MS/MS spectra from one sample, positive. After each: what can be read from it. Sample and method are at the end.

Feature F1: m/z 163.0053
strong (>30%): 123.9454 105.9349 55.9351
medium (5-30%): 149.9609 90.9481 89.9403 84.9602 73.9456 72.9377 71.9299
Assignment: Reads as inorganic or metal-containing ion. (p = 0.80) The spectrum may be mixed. Retention 3.4 min. Energy setting: 40.

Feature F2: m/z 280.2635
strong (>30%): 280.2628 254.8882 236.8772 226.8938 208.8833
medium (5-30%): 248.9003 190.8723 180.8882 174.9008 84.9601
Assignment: Best ion formula, uncertain: C18H34NO+. This spectrum alone may not be enough to confirm it. Much of the strong signal is not assigned to this ion. The spectrum may be mixed. Retention 3.4 min. Energy setting: 40.

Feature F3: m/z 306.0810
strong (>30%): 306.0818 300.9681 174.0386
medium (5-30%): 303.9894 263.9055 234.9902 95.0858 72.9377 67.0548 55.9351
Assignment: Neutral losses: C5H8O4 to 174.0386. By mass alone: 95.0858 C7H11+, 67.0548 C5H7+. The spectrum may be mixed. Retention 3.4 min. Energy setting: 40.

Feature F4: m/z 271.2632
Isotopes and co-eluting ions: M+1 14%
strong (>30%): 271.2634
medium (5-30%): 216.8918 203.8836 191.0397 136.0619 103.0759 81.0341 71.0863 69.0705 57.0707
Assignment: Likely formula C17H34O2 ([M+H]+, ion C17H35O2+). Retention 3.4 min. Energy setting: 40.

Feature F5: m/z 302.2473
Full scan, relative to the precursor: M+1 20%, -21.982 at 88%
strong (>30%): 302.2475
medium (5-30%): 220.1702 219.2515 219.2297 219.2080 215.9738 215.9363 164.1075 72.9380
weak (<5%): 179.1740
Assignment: Best ion formula, uncertain: C20H32NO+. A better scan would help confirm this. Retention 3.4 min. Energy setting: 40.

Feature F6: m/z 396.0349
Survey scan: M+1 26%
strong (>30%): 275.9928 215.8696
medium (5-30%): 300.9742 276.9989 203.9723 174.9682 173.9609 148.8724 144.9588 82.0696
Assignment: Reads as inorganic or metal-containing ion. (p = 0.80). Retention 3.4 min. Energy setting: 40.

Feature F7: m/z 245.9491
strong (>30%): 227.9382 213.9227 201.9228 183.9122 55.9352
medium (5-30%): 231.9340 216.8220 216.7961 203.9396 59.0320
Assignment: Reads as inorganic or metal-containing ion. (p = 0.80) The spectrum may be mixed. Retention 3.4 min. Energy setting: 40.

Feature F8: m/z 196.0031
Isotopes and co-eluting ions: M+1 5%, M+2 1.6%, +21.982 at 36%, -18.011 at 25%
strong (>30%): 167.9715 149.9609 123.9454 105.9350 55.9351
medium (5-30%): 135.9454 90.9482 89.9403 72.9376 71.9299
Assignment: Reads as inorganic or metal-containing ion. (p = 0.80). Retention 3.4 min. Energy setting: 40.

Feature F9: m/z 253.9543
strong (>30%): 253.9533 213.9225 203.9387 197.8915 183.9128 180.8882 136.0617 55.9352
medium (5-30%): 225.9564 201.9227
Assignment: Reads as inorganic or metal-containing ion. (p = 0.80) The spectrum may be mixed. Retention 3.4 min. Energy setting: 40.

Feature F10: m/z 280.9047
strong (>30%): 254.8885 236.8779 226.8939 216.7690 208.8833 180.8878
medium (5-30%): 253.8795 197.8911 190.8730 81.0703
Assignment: Reads as inorganic or metal-containing ion. (p = 0.80) The spectrum may be mixed. Retention 3.4 min. Energy setting: 40.

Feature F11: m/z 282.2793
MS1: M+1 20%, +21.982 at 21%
strong (>30%): 282.2786 [precursor]
medium (5-30%): 265.2520 253.8808 247.2410 214.7942 97.1014 [C7H13+] 83.0861 [C6H11+] 69.0706 [C5H9+] 57.0706 [C4H9+] 55.0549 [C4H7+]
Assignment: Ion formula C18H36NO+; adduct and structure open. (p = 0.98). Retention 3.4 min. Energy setting: 40.

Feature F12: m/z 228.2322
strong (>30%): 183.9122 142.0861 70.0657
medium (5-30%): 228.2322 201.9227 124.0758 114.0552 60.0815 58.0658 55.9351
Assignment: By mass alone: 70.0657 C4H8N+, 60.0815 C3H10N+, 58.0658 C3H8N+. Commonly read as 70.0657 (proline immonium), though other structures fit. The spectrum may be mixed. Retention 3.4 min. Energy setting: 40.

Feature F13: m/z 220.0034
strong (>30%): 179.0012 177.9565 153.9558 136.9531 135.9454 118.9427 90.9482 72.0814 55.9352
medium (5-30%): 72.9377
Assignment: Reads as inorganic or metal-containing ion. (p = 0.80) The spectrum may be mixed. Retention 3.4 min. Energy setting: 40.

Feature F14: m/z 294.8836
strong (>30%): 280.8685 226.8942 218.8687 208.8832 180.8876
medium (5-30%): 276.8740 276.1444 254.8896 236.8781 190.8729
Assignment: Reads as inorganic or metal-containing ion. (p = 0.80) The spectrum may be mixed. Retention 3.4 min. Energy setting: 40.

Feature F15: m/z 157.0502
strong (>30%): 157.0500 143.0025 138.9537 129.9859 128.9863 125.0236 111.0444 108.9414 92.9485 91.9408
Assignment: Neutral losses: CH4O to 125.0236, CH2O2 to 111.0444. By mass alone: 125.0236 C6H5O3+, 111.0444 C6H7O2+. The spectrum may be mixed. Retention 3.4 min. Energy setting: 40.

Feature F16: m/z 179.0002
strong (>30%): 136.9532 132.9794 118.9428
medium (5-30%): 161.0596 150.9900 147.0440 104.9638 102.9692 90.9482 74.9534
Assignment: Reads as inorganic or metal-containing ion. (p = 0.80) The spectrum may be mixed. Retention 3.4 min. Energy setting: 40.

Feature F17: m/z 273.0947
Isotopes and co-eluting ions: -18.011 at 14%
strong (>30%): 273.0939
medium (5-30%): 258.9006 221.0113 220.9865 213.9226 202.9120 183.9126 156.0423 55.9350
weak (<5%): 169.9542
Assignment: Reads as inorganic or metal-containing ion. A better scan would help confirm this. (p = 0.78). Retention 3.4 min. Energy setting: 40.

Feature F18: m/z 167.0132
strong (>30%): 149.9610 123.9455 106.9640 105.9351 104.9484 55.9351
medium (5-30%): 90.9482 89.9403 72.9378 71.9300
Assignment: Reads as inorganic or metal-containing ion. (p = 0.80) The spectrum may be mixed. Retention 3.4 min. Energy setting: 40.

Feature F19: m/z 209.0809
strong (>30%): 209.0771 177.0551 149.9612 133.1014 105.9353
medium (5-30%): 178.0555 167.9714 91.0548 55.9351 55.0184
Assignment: Neutral losses: CH4O to 177.0551. By mass alone: 133.1014 C10H13+, 91.0548 C7H7+, 55.0184 C3H3O+. Commonly read as 91.0548 (benzyl or tropylium), though other structures fit. The spectrum may be mixed. Retention 3.4 min. Energy setting: 40.

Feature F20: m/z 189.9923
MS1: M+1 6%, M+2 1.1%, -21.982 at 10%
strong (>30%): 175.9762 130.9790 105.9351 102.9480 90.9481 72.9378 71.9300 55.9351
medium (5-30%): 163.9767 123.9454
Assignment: Reads as inorganic or metal-containing ion. (p = 0.80). Retention 3.4 min. Energy setting: 40.

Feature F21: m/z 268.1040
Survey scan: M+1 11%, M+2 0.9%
strong (>30%): 136.0616 [C5H6N5+ protonated adenine]
medium (5-30%): 268.1041 [precursor]
weak (<5%): 137.0666
Assignment: Likely Adenosine, Nc1ncnc2c1ncn2C1OC(CO)C(O)C1O (C10H13N5O4, [M+H]+). (p = 0.75). Retention 3.4 min. Energy setting: 40.
Ranked candidates for C10H13N5O4 [M+H]+: Adenosine, Nc1ncnc2c1ncn2C1OC(CO)C(O)C1O: 0.75 | other: 0.25

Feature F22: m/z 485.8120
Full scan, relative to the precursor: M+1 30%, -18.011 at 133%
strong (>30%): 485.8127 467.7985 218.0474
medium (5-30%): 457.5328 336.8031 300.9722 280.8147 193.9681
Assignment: Reads as inorganic or metal-containing ion. (p = 0.65). Retention 3.4 min. Energy setting: 40.

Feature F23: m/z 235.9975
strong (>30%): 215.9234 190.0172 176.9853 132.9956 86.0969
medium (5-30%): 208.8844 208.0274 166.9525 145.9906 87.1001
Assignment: No confident match or formula. The spectrum may be mixed. Retention 3.4 min. Energy setting: 40.

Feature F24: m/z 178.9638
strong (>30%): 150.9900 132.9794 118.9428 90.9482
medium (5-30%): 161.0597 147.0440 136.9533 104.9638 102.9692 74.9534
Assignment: Reads as inorganic or metal-containing ion. (p = 0.80) The spectrum may be mixed. Retention 3.4 min. Energy setting: 40.

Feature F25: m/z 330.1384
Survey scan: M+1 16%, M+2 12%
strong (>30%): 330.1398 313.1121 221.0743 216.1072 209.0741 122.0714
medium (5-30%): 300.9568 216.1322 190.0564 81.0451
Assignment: Neutral losses: NH3 to 313.1121. By mass alone: 122.0714 C6H8N3+, 81.0451 C4H5N2+. Retention 3.4 min. Energy setting: 40.

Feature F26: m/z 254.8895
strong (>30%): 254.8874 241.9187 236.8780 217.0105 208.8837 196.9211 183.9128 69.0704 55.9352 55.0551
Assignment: Reads as inorganic or metal-containing ion. (p = 0.65) The spectrum may be mixed. Retention 3.4 min. Energy setting: 40.

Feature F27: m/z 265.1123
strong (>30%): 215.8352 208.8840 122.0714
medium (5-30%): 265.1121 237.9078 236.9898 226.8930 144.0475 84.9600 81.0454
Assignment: Best ion formula, uncertain: C12H17N4OS+. The spectrum may be mixed. Retention 3.4 min. Energy setting: 40.

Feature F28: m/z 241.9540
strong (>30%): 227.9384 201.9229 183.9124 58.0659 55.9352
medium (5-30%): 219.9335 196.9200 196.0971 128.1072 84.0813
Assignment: Probably not a sample metabolite as such: iron adduct ion, FeC4H10O6S+. (p = 0.90) The spectrum may be mixed. Retention 3.4 min. Energy setting: 40.

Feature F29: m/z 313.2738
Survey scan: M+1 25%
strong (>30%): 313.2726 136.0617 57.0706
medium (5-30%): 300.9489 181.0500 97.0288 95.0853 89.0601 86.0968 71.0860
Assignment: By mass alone: 97.0288 C5H5O2+, 95.0853 C7H11+, 89.0601 C4H9O2+, 86.0968 C5H12N+, 71.0860 C5H11+, 57.0706 C4H9+. Commonly read as 89.0601 (polyethylene glycol unit), 86.0968 (leucine or isoleucine immonium), though other structures fit. Retention 3.4 min. Energy setting: 40.

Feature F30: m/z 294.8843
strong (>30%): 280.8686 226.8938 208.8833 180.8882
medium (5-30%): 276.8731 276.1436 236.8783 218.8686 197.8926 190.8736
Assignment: Reads as inorganic or metal-containing ion. (p = 0.80) The spectrum may be mixed. Retention 3.4 min. Energy setting: 40.

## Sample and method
Species: Triticum aestivum
Acquired on: Thermo Q Exactive HF-X Orbitrap
Sample metadata: material: grain; method: positive polarity, C18; strain: Zhengmai 7698; extract: 80% methanol; sample source: wheat grains; cultivar: ZM7698
Study: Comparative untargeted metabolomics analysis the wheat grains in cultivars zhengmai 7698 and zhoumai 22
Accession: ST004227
